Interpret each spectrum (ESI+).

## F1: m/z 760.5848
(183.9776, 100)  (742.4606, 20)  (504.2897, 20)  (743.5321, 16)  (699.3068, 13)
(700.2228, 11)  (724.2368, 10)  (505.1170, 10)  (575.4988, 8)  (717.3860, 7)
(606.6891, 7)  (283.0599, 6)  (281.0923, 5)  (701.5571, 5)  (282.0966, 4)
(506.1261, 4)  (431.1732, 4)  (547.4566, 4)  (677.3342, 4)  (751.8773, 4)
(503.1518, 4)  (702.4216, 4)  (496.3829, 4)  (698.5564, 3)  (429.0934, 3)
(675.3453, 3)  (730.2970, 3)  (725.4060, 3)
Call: Tentative composition C42H83NO8P+. RT 22.9 min.

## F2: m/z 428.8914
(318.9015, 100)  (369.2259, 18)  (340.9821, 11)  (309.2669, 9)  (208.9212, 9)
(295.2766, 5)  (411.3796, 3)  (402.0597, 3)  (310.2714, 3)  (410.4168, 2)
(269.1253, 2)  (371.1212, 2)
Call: Ion formula C9H16Cl6O4P+; adduct and structure open. This scan alone may not settle the call. RT 23.4 min.

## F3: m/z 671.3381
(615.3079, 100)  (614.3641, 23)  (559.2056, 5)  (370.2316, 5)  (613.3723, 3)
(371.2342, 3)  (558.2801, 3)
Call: Unknown. RT 23.6 min.

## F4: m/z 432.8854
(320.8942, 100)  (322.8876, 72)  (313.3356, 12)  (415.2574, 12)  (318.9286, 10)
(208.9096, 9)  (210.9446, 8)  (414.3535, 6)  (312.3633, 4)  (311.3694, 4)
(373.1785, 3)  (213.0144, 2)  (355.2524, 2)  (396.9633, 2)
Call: Likely inorganic or metal-containing ion. This scan alone may not settle the call. Estimated probability 0.78. RT 24.3 min.

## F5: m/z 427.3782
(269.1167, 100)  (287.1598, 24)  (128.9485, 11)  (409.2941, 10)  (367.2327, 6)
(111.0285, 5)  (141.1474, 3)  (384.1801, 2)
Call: Ion formula C26H51O4+; adduct and structure open. This scan alone may not settle the call. Much of the strong signal is not assigned to this ion. RT 24.7 min.

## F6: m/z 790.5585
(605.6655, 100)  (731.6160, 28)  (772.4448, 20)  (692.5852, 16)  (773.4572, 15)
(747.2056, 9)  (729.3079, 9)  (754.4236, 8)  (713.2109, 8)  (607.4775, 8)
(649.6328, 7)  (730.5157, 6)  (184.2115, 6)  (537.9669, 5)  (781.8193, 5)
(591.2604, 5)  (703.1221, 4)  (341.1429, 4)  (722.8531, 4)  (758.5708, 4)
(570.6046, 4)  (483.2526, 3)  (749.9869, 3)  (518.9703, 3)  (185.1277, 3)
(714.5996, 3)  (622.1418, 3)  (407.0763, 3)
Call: Tentative composition C42H81NO10P+. Much of the strong signal is not assigned to this ion. RT 24.9 min.

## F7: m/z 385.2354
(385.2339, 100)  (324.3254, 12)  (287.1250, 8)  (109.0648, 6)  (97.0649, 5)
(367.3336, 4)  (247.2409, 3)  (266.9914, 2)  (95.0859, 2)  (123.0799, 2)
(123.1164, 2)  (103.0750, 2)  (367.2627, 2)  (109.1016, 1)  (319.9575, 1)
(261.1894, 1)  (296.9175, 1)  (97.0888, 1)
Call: Tentative composition C22H34NaO4+. Likely class: Benzene and substituted derivatives. This ion alone may not settle the call. Estimated probability 0.90. RT 25.1 min.
Peak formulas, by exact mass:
- 385.2339 = C22H34NaO4+ (precursor)
- 287.1250 = C15H20NaO4+ (C7H14 lost)
- 247.2409 = C18H31+
- 123.1164 = C9H15+
- 123.0799 = C8H11O+
- 109.1016 = C8H13+
- 109.0648 = C7H9O+
- 103.0750 = C5H11O2+
- 97.0649 = C6H9O+
- 95.0859 = C7H11+

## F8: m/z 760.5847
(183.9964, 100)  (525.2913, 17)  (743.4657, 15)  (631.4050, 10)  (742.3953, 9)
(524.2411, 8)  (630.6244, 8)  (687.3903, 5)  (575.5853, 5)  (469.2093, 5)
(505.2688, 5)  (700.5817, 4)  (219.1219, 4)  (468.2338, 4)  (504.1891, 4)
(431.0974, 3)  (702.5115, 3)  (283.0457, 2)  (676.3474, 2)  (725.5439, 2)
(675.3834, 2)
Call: Tentative composition C42H83NO8P+. This scan alone may not settle the call. RT 25.6 min.

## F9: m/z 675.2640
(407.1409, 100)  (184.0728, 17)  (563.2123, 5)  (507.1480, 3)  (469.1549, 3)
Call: Ranked ion formulas (unconfirmed): C34H43O14+ (score 0.76, explains 95%). Top candidate: [M+H]+ of C34H42O14. Assuming C34H43O14+: fragment formulas: 563.2123 C28H35O12+, 407.1409 C13H27O14+. RT 26.0 min.

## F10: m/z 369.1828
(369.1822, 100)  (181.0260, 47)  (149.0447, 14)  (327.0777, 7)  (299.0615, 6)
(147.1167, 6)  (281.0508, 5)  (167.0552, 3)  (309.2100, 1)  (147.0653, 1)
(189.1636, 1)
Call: Ranked ion formulas (unconfirmed): C19H30O5P+ (score 0.44, explains 58%). Low-mass fragments fit 147.1167 C11H15+. RT 26.3 min.

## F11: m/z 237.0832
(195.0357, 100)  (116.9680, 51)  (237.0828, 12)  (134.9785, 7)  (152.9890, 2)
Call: Likely calcium adduct ion: CaC8H21O3S+. Estimated probability 0.93. RT 26.7 min.

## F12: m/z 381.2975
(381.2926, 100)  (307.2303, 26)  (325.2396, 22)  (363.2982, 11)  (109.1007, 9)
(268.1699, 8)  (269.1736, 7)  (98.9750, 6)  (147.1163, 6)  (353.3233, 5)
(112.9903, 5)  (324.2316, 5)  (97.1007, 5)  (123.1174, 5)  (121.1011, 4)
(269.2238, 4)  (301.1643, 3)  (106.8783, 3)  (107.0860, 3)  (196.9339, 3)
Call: Low-mass fragments fit 147.1163 C11H15+, 123.1174 C9H15+, 121.1011 C9H13+, 109.1007 C8H13+, 107.0860 C8H11+, 97.1007 C7H13+. RT 27.5 min.

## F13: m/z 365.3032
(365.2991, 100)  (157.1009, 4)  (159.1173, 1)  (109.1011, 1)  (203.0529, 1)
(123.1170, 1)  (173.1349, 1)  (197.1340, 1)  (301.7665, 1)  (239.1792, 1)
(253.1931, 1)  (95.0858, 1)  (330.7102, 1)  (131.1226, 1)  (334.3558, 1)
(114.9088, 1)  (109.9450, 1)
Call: Low-mass fragments fit 159.1173 C12H15+, 157.1009 C12H13+, 123.1170 C9H15+, 109.1011 C8H13+, 95.0858 C7H11+. RT 28.3 min.

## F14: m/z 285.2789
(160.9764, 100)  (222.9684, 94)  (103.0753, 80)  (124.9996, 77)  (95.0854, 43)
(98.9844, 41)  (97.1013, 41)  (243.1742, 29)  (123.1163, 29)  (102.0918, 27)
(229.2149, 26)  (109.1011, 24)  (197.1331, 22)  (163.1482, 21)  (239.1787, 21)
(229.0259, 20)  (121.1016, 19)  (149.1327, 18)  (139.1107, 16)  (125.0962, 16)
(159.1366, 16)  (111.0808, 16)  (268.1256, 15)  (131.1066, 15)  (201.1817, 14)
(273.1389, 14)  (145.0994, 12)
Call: Tentative composition C18H37O2+. RT 28.7 min.

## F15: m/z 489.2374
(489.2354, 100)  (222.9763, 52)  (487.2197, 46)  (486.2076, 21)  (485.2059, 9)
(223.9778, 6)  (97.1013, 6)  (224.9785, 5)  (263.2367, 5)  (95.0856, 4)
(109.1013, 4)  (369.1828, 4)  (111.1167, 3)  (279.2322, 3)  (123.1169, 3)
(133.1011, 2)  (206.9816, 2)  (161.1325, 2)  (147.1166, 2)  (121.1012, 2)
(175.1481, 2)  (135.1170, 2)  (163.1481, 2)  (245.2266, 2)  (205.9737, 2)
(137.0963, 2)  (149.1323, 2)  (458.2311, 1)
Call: Low-mass fragments fit 123.1169 C9H15+, 111.1167 C8H15+, 109.1013 C8H13+, 97.1013 C7H13+, 95.0856 C7H11+. RT 30.0 min.

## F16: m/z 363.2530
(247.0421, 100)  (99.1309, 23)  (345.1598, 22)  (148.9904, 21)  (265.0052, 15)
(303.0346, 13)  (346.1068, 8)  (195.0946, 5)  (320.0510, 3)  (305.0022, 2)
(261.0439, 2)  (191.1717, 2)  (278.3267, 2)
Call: Ion formula C22H35O4+; adduct and structure open. This scan alone may not settle the call. Much of the strong signal is not assigned to this ion. RT 30.6 min.

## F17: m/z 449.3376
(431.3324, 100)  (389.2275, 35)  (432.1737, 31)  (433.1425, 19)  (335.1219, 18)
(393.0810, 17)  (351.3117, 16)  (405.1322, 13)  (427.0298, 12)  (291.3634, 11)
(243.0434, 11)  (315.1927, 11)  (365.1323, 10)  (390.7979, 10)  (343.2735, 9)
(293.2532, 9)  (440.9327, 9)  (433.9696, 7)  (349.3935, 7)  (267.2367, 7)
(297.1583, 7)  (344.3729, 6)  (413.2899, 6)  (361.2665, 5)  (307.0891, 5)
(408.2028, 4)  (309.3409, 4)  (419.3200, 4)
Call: Tentative composition C26H45N2O4+. RT 30.8 min.

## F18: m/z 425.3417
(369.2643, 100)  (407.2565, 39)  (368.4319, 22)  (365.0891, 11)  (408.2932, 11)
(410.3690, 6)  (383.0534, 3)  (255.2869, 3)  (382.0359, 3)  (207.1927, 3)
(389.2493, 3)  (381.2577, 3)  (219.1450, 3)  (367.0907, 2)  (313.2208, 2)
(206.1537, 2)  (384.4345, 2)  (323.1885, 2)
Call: Tentative composition C29H45O2+. This ion alone may not settle the call. Much of the strong signal is not assigned to this ion. RT 31.4 min.

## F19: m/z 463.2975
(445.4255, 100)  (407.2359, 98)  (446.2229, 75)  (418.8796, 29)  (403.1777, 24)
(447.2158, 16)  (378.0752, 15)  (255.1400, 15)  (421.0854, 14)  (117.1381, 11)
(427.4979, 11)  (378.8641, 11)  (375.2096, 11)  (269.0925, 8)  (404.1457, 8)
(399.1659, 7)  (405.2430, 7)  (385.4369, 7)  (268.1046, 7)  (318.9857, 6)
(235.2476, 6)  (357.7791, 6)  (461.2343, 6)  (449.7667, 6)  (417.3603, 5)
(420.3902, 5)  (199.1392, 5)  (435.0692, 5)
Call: Mass differences fit C4H8 to 407.2359. Low-mass fragments fit 117.1381 C6H17N2+. RT 31.5 min.

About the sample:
Organism or sample type: Homo sapiens
Instrument: LTQ Orbitrap Velos
Sample: material: cultured lung cells, lipid extract; treatment: pandemic H1N1 influenza virus (Cal04); method: lipidomics LC-MS/MS, positive mode, C18 column, LTQ Orbitrap Velos; extract: MPLEx chloroform/methanol, organic phase (lipids); strain: Calu-3; time: 7 h
Title: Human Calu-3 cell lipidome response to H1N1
